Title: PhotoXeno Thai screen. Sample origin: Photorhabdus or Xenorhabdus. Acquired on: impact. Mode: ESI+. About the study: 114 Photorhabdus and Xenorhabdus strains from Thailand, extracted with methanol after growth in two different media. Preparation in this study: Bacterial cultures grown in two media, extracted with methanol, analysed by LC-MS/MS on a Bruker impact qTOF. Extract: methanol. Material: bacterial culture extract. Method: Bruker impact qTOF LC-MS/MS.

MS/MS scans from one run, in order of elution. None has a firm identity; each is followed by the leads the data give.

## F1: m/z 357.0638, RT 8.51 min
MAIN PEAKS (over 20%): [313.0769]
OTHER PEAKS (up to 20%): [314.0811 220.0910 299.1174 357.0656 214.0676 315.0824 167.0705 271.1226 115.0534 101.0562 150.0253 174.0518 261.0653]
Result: C19H14N2NaO2S+; most likely C19H14N2O2S as [M+Na]+. No structure assigned. This ion alone may not settle the call.

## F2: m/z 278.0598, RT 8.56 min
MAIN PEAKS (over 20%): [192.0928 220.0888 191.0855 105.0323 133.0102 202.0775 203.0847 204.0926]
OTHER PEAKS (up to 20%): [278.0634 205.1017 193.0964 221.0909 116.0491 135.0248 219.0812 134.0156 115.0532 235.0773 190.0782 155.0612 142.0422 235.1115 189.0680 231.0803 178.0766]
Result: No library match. Tentative formulas, best first: C17H12NOS+, score 0.20.

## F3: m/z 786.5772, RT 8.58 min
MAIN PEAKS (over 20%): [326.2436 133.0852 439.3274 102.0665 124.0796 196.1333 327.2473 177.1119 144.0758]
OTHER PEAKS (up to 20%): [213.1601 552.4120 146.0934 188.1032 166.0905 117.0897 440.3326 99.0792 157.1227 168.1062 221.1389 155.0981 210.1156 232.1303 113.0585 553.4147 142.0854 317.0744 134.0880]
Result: C43H76N7O6+; most likely C43H75N7O6 as [M+H]+. No structure assigned. Class: Carboxylic acids and derivatives. A better scan would help confirm this.
Structure candidates for C43H75N7O6 [M+H]+, most likely first: CNC(C(=O)NC(C(=O)N(C)C(C(=O)N(C)C(C(=O)N(C)C(C(=O)N(C)C(C(=O)NCCc1ccccc1)C(C)C)C(C)C)C(C)C)C(C)C)C(C)C)C(C)C, p=0.23; CC(C)C(N)C(=O)N(C)C(C(=O)N(C)C(C(=O)N(C)C(C(=O)N(C)C(C(=O)N(C)C(C(=O)NCCc1ccccc1)C(C)C)C(C)C)C(C)C)C(C)C)C(C)C (in silico), p=0.03; none of these, p=0.74

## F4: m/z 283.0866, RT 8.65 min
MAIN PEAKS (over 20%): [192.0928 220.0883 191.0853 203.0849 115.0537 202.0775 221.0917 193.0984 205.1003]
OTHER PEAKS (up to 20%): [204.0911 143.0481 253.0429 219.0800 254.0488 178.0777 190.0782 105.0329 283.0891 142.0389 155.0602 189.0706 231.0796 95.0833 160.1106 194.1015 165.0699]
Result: Reads as calcium adduct ion (CaC15H17NO2+).

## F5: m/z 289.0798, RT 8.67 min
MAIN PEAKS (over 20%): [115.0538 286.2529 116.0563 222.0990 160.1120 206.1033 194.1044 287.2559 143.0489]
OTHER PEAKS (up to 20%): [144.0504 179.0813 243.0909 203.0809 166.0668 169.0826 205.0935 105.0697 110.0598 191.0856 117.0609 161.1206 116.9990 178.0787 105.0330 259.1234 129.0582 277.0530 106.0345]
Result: Best ion formula, uncertain: C17H14NaO3+. This ion alone may not settle the call. Much of the strong signal is not assigned to this ion.

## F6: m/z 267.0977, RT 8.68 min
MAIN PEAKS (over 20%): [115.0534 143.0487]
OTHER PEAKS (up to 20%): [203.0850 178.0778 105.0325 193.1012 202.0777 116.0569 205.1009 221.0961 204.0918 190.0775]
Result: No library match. Tentative formulas, best first: C17H15O3+, score 0.54. Under C17H15O3+: peaks explained: 203.0850 C16H11+, 143.0487 C10H7O+, 115.0534 C9H7+.

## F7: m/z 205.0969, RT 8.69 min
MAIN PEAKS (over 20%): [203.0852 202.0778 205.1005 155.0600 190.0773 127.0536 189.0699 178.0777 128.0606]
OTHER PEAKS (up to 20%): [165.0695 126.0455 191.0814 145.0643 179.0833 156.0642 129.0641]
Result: Peaks explained: 189.0699 C15H9+, 165.0695 C13H9+, 127.0536 C10H7+. Best ion formula, uncertain: C16H13+.

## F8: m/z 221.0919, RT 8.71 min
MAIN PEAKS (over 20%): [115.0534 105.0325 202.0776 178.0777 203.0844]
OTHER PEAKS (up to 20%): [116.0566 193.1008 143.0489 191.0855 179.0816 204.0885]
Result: Peaks explained: 203.0844 C16H11+, 193.1008 C15H13+, 191.0855 C15H11+, 143.0489 C10H7O+, 115.0534 C9H7+, 105.0325 C7H5O+. C16H13O+; most likely C16H12O as [M+H]+. No structure assigned.
Structure candidates for C16H12O [M+H]+, most likely first: 2,5-diphenylfuran, c1ccc(-c2ccc(-c3ccccc3)o2)cc1, p=0.14; 2-benzylidene-3H-inden-1-one, O=C1C(=Cc2ccccc2)Cc2ccccc21, p=0.10; 2,4-diphenylfuran, c1ccc(-c2coc(-c3ccccc3)c2)cc1, p=0.05; none of these, p=0.71

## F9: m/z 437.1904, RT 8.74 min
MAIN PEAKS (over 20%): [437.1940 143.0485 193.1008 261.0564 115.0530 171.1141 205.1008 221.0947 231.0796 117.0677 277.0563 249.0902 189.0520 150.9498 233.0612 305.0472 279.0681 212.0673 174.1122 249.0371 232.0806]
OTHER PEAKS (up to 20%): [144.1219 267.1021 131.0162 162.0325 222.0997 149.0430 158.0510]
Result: Best ion formula, uncertain: C24H30NaO6+. This ion alone may not settle the call.

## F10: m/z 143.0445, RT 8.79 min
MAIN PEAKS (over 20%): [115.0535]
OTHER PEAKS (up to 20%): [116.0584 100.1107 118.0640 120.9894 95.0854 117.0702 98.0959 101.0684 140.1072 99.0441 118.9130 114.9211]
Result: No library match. Formula: undetermined.

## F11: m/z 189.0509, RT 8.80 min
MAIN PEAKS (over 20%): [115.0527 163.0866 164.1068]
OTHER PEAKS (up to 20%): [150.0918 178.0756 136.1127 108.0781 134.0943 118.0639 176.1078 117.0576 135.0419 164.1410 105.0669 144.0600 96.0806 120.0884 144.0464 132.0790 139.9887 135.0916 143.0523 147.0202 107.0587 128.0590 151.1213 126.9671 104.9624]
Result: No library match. Formula: undetermined. Mass differences fit C2H2O3 to 115.0527.

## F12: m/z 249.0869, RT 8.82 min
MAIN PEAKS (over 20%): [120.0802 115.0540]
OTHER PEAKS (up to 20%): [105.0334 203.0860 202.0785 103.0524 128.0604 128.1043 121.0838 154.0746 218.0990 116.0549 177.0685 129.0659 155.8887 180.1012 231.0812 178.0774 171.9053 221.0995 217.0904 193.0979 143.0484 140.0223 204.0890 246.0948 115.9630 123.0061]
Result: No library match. Tentative formulas, best first: C12H13N2O4+, score 0.24.

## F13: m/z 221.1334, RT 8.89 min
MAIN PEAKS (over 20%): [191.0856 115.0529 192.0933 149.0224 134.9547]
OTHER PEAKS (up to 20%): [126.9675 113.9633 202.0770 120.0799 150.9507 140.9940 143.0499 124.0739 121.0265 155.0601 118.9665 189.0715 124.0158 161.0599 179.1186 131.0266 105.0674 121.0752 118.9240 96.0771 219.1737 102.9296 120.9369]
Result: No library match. Tentative formulas, best first: C17H17+, score 0.18.

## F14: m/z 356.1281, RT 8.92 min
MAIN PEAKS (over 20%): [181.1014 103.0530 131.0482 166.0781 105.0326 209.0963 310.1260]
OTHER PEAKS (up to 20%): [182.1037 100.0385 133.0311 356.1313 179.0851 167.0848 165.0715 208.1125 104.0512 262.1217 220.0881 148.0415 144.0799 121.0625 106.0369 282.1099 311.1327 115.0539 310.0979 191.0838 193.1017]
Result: Reads as calcium adduct ion (CaC16H27NO3Cl+).

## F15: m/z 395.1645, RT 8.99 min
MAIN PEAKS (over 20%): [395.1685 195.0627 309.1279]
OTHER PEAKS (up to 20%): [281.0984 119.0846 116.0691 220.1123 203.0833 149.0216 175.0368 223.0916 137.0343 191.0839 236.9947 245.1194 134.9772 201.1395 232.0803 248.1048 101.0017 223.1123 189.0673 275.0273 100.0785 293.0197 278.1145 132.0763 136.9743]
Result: C18H28NaO8+; most likely C18H28O8 as [M+Na]+. No structure assigned. A better scan would help confirm this.
Structure candidates for C18H28O8 [M+Na]+, most likely first: CC1CCCC(=O)OC(C)CC(=O)OC(C)CC(=O)OC(C)CC(=O)O1 (in silico), p=0.11; none of these, p=0.89

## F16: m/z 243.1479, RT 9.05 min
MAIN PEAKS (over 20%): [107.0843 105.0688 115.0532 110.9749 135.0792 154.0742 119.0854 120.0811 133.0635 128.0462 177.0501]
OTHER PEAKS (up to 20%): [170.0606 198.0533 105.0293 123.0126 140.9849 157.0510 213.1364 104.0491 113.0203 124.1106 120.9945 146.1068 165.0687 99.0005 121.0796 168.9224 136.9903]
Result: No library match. Tentative formulas, best first: C15H19N2O+, score 0.56. Top candidate: [M+H]+ of C15H18N2O. Under C15H19N2O+: assigned ions: 115.0532 C9H7+, 107.0843 C8H11+, 105.0688 C8H9+. Mass differences fit CH2O to 213.1364.

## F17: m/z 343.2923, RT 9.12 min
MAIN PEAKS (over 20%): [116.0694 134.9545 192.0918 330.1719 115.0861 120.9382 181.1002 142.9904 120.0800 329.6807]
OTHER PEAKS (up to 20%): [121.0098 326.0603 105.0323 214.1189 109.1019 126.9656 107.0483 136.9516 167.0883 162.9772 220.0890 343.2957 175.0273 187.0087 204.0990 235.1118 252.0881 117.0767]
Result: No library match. Formula: undetermined. Small ions: 116.0694 C5H10NO2+, 115.0861 C5H11N2O+, 109.1019 C8H13+.

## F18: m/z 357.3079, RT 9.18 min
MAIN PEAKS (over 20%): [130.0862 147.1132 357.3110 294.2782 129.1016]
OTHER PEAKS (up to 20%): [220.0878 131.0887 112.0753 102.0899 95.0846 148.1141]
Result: Assigned ions: 147.1132 C6H15N2O2+, 130.0862 C6H12NO2+. Tentatively Lys-C14:0, CCCCCCCCCCCCCC(=O)NC(CCCCN)C(=O)O or a related isomer (C20H40N2O3, [M+H]+). Class: Carboxylic acids and derivatives.
Structure candidates for C20H40N2O3 [M+H]+, most likely first: Lys-C14:0, CCCCCCCCCCCCCC(=O)NC(CCCCN)C(=O)O, p=0.18; none of these, p=0.82

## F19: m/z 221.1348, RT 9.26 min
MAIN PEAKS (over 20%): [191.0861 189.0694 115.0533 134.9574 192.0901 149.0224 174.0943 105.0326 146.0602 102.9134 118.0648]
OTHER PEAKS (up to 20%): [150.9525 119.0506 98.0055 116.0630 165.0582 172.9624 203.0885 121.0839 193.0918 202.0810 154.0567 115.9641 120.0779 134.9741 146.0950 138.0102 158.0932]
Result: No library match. Formula: undetermined. Small ions: 121.0839 C5H13O3+.
